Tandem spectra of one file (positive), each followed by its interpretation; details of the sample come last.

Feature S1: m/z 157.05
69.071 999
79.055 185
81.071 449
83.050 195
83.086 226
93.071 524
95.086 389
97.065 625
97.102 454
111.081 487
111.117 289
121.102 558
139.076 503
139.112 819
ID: Small ions: 97.065 C6H9O+, 83.050 C5H7O+, 81.071 C6H9+, 79.055 C6H7+, 69.071 C5H9+. RT = 1491 s

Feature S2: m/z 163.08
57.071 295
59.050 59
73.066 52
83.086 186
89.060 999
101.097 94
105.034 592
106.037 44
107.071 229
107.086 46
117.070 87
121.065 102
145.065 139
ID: Small ions: 101.097 C6H13O+, 89.060 C4H9O2+, 83.086 C6H11+, 73.066 C4H9O+, 59.050 C3H7O+, 57.071 C4H9+. Often a marker: 89.060 (polyethylene glycol unit); isomers are possible. RT = 1491 s

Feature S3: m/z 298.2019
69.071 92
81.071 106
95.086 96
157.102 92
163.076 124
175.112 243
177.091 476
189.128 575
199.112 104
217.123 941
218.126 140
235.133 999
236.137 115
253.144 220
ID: Small ions: 95.086 C7H11+, 81.071 C6H9+, 69.071 C5H9+. RT = 1492 s

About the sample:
Source: Aspergillus aculeatus
MS platform: Q Exactive
Project: FAC-MS A terreus
MassIVE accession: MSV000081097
